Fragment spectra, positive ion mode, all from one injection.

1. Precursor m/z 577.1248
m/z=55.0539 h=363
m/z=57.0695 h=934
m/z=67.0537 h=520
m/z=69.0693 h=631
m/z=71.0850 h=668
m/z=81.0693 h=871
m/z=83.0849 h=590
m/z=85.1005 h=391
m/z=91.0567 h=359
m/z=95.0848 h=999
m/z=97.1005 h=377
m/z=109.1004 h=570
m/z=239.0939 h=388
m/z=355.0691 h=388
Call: Low-mass fragments fit 109.1004 C8H13+, 97.1005 C7H13+, 95.0848 C7H11+, 85.1005 C6H13+, 83.0849 C6H11+, 81.0693 C6H9+, 71.0850 C5H11+, 69.0693 C5H9+, 67.0537 C5H7+, 57.0695 C4H9+, 55.0539 C4H7+. Elutes at 1079 s.

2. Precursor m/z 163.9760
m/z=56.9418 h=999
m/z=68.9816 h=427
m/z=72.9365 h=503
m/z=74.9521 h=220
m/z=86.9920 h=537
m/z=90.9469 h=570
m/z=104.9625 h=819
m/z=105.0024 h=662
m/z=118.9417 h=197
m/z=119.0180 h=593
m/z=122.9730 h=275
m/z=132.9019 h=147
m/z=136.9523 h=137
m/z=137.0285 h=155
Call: Reads as inorganic or metal-containing ion. Estimated probability 0.80. Elutes at 1080 s.

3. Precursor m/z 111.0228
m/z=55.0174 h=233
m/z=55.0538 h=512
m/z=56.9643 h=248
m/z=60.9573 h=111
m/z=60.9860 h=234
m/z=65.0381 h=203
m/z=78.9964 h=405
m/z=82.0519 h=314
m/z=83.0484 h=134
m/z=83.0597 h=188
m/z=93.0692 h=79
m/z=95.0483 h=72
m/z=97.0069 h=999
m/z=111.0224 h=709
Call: Losses from the precursor: CH4O to 78.9964. Elutes at 1078 s.

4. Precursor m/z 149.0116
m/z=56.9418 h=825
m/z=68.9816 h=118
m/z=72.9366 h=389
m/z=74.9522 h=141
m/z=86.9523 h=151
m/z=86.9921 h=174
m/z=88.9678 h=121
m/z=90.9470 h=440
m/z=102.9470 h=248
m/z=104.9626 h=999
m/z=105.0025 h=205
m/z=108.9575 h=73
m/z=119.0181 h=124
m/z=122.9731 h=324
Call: Reads as iron adduct ion (FeCH9N4O+). Estimated probability 0.97. Elutes at 1078 s.

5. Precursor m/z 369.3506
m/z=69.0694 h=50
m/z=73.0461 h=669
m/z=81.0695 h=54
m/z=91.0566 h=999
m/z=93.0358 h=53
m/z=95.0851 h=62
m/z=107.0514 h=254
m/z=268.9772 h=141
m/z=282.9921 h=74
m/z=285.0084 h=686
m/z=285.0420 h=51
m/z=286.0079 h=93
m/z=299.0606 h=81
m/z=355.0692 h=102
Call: Reads as siloxane background ion. Estimated probability 0.95. Elutes at 1077 s.

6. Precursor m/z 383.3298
m/z=57.0696 h=290 ion=C4H9+
m/z=81.0692 h=999 ion=C6H9+
m/z=83.0849 h=235 ion=C6H11+
m/z=95.0845 h=461 ion=C7H11+
m/z=96.0878 h=228
m/z=107.9661 h=172
m/z=109.1004 h=216 ion=C8H13+
m/z=109.8861 h=165
m/z=135.1157 h=170 ion=C10H15+
m/z=140.9892 h=182
m/z=161.0938 h=185
m/z=254.1963 h=164
m/z=328.0796 h=217
Call: Likely formula C27H42O ([M+H]+, ion C27H43O+). Estimated probability 0.90. Elutes at 1077 s.
Candidates for C27H42O [M+H]+, with the chance of each: 3,5-cholestadien-7-one, CC(C)CCCC(C)C1CCC2C3C(=O)C=C4C=CCCC4(C)C3CCC12C, p=34% | CC(C)CCCC(C)C1CCC2C3CC=C4C(=O)C=CCC4(C)C3CCC12C, p=4% | CC(C)CCCC(C)C1CCC2C3=CC=C4CC(=O)CCC4(C)C3CCC21C, p=4% | CC(C)CCCC(C)C1CCC2C3C(C=O)=C4C=CCCC4(C)C3CCC12C, p=3% | none of these, p=55%

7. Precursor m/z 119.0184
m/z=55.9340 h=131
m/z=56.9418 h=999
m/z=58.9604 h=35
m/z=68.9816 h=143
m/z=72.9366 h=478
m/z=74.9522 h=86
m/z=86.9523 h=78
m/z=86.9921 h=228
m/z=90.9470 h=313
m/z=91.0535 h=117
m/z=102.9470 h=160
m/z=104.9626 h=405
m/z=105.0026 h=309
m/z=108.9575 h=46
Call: Reads as inorganic or metal-containing ion. Estimated probability 0.80. Elutes at 1080 s.

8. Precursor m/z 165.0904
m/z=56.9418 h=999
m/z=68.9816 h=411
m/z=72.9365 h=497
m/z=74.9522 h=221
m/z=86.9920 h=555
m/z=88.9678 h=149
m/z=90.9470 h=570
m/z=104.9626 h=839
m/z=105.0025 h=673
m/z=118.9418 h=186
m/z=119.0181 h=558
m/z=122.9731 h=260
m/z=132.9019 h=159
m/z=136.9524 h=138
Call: Ion formula probably C10H13O2+. Some main peaks are unassigned, so the spectrum may be mixed. Elutes at 1079 s.

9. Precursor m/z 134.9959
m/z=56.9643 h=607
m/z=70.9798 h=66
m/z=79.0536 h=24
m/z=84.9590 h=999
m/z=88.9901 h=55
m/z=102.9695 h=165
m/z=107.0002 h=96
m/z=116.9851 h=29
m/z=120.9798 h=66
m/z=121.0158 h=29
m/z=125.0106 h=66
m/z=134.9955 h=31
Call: Reads as calcium adduct ion (CaC2H7O4+). Estimated probability 0.78. Elutes at 1076 s.

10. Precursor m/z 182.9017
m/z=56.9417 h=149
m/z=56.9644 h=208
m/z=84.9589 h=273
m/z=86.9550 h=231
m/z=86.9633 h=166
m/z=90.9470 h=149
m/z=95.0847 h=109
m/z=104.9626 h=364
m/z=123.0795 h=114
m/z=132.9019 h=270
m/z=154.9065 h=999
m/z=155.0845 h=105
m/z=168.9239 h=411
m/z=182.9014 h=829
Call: Reads as inorganic or metal-containing ion. Estimated probability 0.80. Elutes at 1077 s.

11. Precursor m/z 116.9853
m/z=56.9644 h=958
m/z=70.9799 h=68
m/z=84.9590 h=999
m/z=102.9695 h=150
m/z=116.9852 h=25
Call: Reads as inorganic or metal-containing ion. Estimated probability 0.80. Elutes at 1078 s.

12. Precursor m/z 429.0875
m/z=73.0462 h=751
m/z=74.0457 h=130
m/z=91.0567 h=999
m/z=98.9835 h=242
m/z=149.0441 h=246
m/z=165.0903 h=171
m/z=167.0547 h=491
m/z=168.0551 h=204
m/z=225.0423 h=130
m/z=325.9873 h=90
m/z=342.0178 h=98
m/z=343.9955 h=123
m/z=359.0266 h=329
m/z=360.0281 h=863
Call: Reads as siloxane background ion. This scan alone may not settle the call. Estimated probability 0.93. Elutes at 1078 s.

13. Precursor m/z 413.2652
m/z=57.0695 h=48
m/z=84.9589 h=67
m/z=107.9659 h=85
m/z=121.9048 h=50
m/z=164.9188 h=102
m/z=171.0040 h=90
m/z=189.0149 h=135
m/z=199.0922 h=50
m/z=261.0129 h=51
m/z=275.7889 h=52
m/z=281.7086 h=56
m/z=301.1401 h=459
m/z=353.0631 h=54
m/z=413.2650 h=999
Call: Composition C24H38NaO4+; not identified further. Elutes at 1079 s.

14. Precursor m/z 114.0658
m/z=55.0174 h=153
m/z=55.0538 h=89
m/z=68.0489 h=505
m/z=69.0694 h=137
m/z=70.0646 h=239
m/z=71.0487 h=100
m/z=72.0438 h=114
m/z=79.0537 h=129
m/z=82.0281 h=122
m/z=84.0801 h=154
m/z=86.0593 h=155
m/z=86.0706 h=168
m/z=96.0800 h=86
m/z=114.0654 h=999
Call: Likely formula C4H7N3O ([M+H]+, ion C4H8N3O+). Elutes at 1075 s.

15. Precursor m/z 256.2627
m/z=55.0539 h=32 ion=C4H7+
m/z=57.0693 h=207 ion=C4H9+
m/z=69.0692 h=51 ion=C5H9+
m/z=71.0848 h=54 ion=C5H11+
m/z=74.0592 h=65 ion=C3H8NO+
m/z=83.0848 h=35 ion=C6H11+
m/z=84.9589 h=177
m/z=88.0749 h=202 ion=C4H10NO+
m/z=102.0905 h=111 ion=C5H12NO+
m/z=116.1059 h=50 ion=C6H14NO+
m/z=200.9129 h=30
m/z=214.9293 h=73
m/z=229.0004 h=45
m/z=256.2624 h=999 ion=C16H34NO+ precursor
Call: [M+H]+ of C16H33NO; probably Palmitamide, CCCCCCCCCCCCCCCC(N)=O or a near isomer. Class: Fatty Acyls. Estimated probability 0.76. Elutes at 1078 s.
Candidates for C16H33NO [M+H]+, with the chance of each: Palmitamide, CCCCCCCCCCCCCCCC(N)=O, p=33% | none of these, p=67%

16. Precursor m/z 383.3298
m/z=57.0693 h=105 ion=C4H9+
m/z=69.0691 h=56 ion=C5H9+
m/z=71.0848 h=64 ion=C5H11+
m/z=81.0691 h=340 ion=C6H9+
m/z=95.0846 h=139 ion=C7H11+
m/z=107.0483 h=60 ion=C7H7O+
m/z=107.0846 h=57 ion=C8H11+
m/z=109.1002 h=68 ion=C8H13+
m/z=135.1157 h=58 ion=C10H15+
m/z=157.0999 h=61 ion=C12H13+
m/z=175.1109 h=53 ion=C12H15O+
m/z=247.2411 h=73 ion=C18H31+
m/z=327.0768 h=86
m/z=383.3293 h=999 ion=C27H43O+ precursor
Call: [M+H]+ of C27H42O; a weak lead is 3,5-cholestadien-7-one, CC(C)CCCC(C)C1CCC2C3C(=O)C=C4C=CCCC4(C)C3CCC12C or something close to it. Class: Steroids and steroid derivatives. Estimated probability 0.51. Elutes at 1077 s.
Candidates for C27H42O [M+H]+, with the chance of each: 3,5-cholestadien-7-one, CC(C)CCCC(C)C1CCC2C3C(=O)C=C4C=CCCC4(C)C3CCC12C, p=41% | CC(C)CCCC(C)C1CCC2C3=CC=C4CC(=O)CCC4(C)C3CCC21C, p=20% | CC(C)CCCC(C)C1CCC2C3=CC(=O)C4CC=CCC4(C)C3CCC21C, p=6% | none of these, p=33%

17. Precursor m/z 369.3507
m/z=69.0692 h=283 ion=C5H9+
m/z=73.0461 h=721
m/z=81.0691 h=588 ion=C6H9+
m/z=83.0847 h=351 ion=C6H11+
m/z=91.0565 h=999
m/z=95.0846 h=596 ion=C7H11+
m/z=107.0514 h=370
m/z=109.1002 h=556 ion=C8H13+
m/z=135.1158 h=501 ion=C10H15+
m/z=147.1158 h=702 ion=C11H15+
m/z=148.1192 h=481
m/z=161.1314 h=517 ion=C12H17+
m/z=162.1346 h=375
m/z=285.0084 h=820
Call: Composition C27H45+; not identified further. Class: Steroids and steroid derivatives. This scan alone may not settle the call. Estimated probability 0.97. Elutes at 1075 s.

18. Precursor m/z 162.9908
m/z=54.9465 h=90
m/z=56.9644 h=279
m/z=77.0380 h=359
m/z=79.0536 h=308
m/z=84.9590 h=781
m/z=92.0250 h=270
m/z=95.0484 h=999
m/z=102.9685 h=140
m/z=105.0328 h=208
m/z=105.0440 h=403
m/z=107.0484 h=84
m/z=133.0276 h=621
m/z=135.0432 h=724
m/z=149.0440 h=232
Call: Reads as calcium adduct ion (CaC3H7O5+). Estimated probability 0.51. Elutes at 1080 s.

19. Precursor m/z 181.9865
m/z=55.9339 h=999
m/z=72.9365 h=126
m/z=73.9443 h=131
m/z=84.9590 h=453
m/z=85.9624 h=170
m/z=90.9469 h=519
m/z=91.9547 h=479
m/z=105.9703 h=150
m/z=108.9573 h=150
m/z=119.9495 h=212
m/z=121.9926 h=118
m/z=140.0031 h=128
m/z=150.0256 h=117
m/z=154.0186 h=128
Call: Reads as iron adduct ion (FeC3H10O5+). This scan alone may not settle the call. Estimated probability 0.88. Elutes at 1079 s.

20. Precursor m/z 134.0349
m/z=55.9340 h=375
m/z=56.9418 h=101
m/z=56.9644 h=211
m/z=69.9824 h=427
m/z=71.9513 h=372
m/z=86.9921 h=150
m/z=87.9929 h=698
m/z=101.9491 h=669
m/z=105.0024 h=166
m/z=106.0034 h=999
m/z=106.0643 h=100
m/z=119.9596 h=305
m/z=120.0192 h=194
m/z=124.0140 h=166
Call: Losses from the precursor: C2H4 to 106.0034, C2H6O to 87.9929. Elutes at 1078 s.

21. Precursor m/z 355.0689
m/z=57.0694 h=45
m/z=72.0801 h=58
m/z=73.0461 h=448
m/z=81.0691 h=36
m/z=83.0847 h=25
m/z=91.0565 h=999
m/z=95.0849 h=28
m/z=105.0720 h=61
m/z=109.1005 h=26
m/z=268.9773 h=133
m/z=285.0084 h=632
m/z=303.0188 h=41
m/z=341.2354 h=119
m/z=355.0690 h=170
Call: Reads as siloxane background ion. Estimated probability 0.95. Elutes at 1077 s.

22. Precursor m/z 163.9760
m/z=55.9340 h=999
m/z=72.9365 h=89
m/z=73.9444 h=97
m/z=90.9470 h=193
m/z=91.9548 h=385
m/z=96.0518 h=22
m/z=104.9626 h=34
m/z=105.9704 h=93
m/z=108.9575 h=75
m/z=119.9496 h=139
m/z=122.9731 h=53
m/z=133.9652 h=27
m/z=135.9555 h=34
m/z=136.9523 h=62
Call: Reads as inorganic or metal-containing ion. Estimated probability 0.80. Elutes at 1079 s.

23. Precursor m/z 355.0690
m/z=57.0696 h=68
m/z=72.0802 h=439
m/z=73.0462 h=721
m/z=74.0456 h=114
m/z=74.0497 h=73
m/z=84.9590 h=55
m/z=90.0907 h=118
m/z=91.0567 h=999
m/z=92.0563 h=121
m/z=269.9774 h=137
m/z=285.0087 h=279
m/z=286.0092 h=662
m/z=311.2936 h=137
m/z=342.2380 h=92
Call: Reads as metal adduct ion. This scan alone may not settle the call. Estimated probability 0.95. Elutes at 1079 s.

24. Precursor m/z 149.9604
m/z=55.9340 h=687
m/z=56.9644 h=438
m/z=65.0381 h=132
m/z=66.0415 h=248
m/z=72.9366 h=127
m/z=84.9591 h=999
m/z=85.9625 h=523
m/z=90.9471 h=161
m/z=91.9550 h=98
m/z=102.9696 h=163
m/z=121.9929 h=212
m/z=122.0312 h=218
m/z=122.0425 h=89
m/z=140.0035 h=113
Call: Reads as iron adduct ion (FeC2H6O4+). This scan alone may not settle the call. Estimated probability 0.95. Elutes at 1078 s.

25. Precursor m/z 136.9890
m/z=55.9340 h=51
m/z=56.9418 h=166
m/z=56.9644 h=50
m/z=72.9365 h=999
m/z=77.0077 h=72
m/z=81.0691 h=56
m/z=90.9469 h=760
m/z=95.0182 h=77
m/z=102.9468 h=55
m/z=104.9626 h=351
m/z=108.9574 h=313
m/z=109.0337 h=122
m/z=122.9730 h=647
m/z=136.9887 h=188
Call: Reads as iron adduct ion (FeC2H9O3+). Estimated probability 0.97. Elutes at 1077 s.

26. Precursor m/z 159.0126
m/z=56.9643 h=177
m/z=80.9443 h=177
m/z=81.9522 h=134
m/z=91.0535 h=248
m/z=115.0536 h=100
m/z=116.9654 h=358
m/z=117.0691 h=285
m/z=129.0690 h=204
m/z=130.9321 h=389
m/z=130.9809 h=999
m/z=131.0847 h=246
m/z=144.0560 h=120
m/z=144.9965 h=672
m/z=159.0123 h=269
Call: Reads as inorganic or metal-containing ion. This scan alone may not settle the call. Estimated probability 0.78. Elutes at 1076 s.

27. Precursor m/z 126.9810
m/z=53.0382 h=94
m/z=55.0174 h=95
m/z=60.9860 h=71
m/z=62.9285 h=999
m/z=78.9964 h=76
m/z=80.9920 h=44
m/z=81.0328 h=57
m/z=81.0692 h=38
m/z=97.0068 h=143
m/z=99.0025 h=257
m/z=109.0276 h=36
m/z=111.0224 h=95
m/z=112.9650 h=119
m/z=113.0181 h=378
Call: Reads as copper adduct ion (CuC2H8O2+). Estimated probability 0.90. Elutes at 1077 s.

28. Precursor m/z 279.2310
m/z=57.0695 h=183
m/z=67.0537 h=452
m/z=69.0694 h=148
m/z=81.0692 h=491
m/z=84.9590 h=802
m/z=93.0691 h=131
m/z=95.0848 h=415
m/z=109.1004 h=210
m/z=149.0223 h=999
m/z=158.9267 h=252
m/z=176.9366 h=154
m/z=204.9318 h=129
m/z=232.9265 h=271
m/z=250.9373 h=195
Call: Ion formula probably C18H31O2+. Some main peaks are unassigned, so the spectrum may be mixed. Elutes at 1080 s.

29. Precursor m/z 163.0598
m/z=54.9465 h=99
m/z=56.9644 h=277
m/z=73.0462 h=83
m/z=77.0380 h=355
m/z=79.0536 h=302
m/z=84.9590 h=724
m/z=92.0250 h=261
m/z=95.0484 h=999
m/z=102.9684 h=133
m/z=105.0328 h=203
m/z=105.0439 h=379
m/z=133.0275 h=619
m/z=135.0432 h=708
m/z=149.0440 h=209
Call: Ion formula probably C6H11O5+. Elutes at 1078 s.

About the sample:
Mass spectrometer: Orbitrap Fusion Lumos
Study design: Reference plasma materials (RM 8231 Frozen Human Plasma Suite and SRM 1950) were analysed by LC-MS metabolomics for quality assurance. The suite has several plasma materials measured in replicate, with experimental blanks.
Run type: blank
Method: C18 HSS T3, positive mode
Title: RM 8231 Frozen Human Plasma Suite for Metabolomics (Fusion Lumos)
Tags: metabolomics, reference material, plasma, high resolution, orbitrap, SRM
